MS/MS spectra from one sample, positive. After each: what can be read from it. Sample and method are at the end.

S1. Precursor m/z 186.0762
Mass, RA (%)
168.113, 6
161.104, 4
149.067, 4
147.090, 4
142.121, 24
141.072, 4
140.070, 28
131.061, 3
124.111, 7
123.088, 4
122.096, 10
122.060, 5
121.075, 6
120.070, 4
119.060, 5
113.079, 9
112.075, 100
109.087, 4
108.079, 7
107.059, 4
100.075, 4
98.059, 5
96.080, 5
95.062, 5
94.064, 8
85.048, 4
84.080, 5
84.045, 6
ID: Likely formula C8H11NO4 ([M+H]+, ion C8H12NO4+). It comes off at 0.7 min.

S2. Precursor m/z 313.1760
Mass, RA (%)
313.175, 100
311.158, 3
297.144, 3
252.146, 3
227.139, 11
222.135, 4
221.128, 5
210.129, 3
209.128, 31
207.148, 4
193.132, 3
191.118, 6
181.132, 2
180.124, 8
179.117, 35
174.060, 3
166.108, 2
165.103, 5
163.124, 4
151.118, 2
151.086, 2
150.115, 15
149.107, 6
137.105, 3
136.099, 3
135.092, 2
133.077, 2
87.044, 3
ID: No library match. Candidate ion formulas, none certain: C15H25N2O5+ (90% of fragment height). Low-mass fragments fit 87.044 C4H7O2+. It comes off at 0.8 min.

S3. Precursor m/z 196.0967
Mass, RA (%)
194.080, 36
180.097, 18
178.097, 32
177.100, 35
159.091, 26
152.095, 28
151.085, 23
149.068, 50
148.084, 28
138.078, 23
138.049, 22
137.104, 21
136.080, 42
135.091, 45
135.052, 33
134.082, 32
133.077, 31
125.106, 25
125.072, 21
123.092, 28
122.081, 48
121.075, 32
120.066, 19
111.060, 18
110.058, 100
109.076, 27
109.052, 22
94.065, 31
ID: Likely formula C10H13NO3 ([M+H]+, ion C10H14NO3+). Much of the strong signal is not assigned to this ion. It comes off at 0.7 min.

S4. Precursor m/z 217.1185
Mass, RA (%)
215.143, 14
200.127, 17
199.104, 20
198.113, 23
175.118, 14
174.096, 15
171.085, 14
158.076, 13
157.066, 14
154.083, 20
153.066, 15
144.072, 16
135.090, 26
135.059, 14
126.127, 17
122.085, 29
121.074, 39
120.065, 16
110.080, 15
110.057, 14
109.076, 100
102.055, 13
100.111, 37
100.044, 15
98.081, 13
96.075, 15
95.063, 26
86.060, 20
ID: Ion formula probably C9H17N2O4+. It comes off at 0.4 min.

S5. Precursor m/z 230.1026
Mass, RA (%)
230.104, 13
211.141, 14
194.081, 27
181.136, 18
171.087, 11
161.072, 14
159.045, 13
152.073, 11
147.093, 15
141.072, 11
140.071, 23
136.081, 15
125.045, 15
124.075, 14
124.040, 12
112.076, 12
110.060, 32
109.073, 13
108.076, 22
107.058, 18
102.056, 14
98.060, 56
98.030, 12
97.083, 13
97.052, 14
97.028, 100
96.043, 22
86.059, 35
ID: Ion formula probably C10H16NO5+. It comes off at 0.7 min.

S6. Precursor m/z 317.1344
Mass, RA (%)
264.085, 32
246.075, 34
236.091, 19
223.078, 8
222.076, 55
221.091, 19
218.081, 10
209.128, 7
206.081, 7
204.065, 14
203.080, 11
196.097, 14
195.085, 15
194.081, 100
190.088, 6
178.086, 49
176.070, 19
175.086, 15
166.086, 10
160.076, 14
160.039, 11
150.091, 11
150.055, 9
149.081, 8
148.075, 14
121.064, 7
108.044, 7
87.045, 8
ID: Ion formula probably C13H21N2O7+. It comes off at 1.0 min.

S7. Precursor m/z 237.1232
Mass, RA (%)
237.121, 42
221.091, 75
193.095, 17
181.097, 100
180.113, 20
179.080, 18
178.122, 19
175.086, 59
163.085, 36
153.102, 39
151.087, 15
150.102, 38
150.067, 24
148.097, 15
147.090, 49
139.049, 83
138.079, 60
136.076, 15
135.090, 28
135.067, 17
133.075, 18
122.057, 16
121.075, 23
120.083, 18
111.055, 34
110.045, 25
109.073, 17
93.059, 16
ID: Ion formula probably C12H17N2O3+. It comes off at 0.7 min.

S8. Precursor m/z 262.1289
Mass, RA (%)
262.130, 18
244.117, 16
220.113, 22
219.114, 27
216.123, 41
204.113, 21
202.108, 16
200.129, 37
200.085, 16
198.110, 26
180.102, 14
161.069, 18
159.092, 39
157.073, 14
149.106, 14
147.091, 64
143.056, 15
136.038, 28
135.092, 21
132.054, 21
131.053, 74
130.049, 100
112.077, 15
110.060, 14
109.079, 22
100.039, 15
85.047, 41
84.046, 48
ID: Ion formula probably C11H20NO6+. This scan alone may not settle the call. It comes off at 0.4 min.

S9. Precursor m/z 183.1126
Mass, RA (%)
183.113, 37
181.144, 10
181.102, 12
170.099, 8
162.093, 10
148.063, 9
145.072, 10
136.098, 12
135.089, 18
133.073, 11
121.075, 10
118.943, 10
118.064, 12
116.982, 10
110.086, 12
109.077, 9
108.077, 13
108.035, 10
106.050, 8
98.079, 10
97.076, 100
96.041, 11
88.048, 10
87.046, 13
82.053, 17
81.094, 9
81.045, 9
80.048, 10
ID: Likely formula C9H14N2O2 ([M+H]+, ion C9H15N2O2+). It comes off at 1.1 min.

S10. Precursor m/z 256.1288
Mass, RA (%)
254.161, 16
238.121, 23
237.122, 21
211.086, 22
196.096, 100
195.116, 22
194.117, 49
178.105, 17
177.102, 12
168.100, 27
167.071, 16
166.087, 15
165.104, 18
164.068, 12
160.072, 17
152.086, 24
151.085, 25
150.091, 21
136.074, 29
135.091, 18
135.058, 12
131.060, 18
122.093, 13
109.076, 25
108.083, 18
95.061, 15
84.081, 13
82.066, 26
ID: Ion formula probably C11H18N3O4+. It comes off at 1.2 min.

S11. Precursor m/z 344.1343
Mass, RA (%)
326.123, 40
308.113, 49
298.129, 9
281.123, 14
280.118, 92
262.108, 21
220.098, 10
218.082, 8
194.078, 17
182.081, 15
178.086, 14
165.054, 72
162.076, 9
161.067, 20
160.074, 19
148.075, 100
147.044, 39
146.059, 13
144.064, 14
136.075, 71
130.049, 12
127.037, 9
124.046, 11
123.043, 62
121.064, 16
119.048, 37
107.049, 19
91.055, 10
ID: Likely N-Fructosyl tyrosine, O=C(O)C(Cc1ccc(O)cc1)NCC1(O)OC(CO)C(O)C1O or a close isomer (C15H21NO8, [M+H]+). Class: Carboxylic acids and derivatives. It comes off at 0.6 min.
Candidates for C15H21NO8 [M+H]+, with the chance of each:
- N-(1-deoxy-fructopyranos-1-yl)-tyrosine betaine, O=C(O)C(Cc1ccc(O)cc1)NCC1(O)OCC(O)C(O)C1O (0.16)
- N-Fructosyl tyrosine, O=C(O)C(Cc1ccc(O)cc1)NCC1(O)OC(CO)C(O)C1O (0.16)
- O=C(O)C(Cc1ccc(O)cc1)NCC(=O)C(O)C(O)C(O)CO (0.04)
- none of these (0.64)

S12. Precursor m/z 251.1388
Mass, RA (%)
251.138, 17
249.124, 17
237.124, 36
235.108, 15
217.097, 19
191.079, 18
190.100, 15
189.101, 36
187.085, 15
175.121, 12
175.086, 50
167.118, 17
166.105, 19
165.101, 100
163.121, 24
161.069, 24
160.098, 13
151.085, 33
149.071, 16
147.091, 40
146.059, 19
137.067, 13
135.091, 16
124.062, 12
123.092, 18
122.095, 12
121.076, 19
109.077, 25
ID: Ion formula probably C13H19N2O3+. It comes off at 1.2 min.

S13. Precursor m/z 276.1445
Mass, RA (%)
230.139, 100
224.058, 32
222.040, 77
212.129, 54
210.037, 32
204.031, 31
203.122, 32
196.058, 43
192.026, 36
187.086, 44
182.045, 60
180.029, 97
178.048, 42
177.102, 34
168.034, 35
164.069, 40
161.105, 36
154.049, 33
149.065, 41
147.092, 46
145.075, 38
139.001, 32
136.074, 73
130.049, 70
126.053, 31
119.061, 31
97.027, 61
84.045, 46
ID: Ion formula probably C12H22NO6+. This scan alone may not settle the call. Much of the strong signal is not assigned to this ion. It comes off at 0.6 min.

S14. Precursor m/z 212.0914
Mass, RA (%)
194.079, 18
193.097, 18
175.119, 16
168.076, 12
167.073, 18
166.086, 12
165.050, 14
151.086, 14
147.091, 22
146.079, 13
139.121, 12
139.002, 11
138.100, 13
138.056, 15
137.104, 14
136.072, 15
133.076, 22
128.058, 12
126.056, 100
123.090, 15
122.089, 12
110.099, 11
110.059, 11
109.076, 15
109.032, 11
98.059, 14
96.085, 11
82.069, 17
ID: Ion formula C10H14NO4+; adduct and structure open. Much of the strong signal is not assigned to this ion. It comes off at 1.2 min.

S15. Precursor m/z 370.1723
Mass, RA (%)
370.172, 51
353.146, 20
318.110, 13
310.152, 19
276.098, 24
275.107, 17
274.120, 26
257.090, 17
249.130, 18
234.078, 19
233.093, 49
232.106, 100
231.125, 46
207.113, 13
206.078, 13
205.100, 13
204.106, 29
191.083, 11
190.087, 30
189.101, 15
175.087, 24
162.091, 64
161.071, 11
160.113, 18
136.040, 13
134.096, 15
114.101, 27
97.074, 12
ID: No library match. No confident formula. Mass differences fit NH3 to 353.146, C2H4O2 to 310.152. Low-mass fragments fit 160.113 C11H14N+, 134.096 C9H12N+, 114.101 C5H12N3+. It comes off at 0.6 min.

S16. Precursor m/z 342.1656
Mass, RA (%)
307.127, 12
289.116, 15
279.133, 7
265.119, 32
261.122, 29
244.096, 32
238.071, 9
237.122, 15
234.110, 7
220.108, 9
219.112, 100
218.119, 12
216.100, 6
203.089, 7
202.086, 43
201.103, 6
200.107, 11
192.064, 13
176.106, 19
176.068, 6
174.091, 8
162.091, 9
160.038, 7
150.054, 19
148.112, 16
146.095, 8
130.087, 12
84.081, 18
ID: Ion formula probably C15H24N3O6+. It comes off at 1.1 min.

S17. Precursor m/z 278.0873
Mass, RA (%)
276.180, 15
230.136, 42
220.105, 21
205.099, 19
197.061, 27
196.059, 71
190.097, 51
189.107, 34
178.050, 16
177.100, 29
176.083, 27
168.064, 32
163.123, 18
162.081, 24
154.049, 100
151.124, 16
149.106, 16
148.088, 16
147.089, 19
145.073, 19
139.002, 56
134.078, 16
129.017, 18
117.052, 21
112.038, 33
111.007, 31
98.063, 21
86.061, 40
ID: Ion formula C10H16NO8+; adduct and structure open. This scan alone may not settle the call. It comes off at 0.8 min.

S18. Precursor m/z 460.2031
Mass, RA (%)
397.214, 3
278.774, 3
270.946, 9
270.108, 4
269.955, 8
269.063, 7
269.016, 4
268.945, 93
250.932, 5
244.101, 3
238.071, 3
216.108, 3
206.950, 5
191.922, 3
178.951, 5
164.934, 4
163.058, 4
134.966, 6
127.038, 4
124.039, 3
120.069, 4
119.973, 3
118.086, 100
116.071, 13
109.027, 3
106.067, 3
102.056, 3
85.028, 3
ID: Ion formula probably C17H34NO13+. It comes off at 0.3 min.

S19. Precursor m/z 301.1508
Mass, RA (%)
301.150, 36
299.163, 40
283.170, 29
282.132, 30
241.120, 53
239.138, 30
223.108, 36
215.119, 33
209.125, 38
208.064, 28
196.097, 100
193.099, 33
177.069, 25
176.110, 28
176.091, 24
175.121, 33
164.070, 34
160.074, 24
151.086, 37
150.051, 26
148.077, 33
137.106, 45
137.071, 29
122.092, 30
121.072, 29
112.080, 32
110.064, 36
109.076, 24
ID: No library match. No confident formula. Low-mass fragments fit 109.076 C6H9N2+. It comes off at 0.7 min.

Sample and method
Sample origin: Solanum tuberosum
MS platform: maXis Impact
Study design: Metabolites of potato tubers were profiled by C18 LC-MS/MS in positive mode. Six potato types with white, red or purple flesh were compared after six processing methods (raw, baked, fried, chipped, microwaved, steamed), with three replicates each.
Treatment: Chips
Flesh color: Purple
Strain: Purple Majesty
Method: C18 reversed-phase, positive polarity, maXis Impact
Material: potato tuber
Title: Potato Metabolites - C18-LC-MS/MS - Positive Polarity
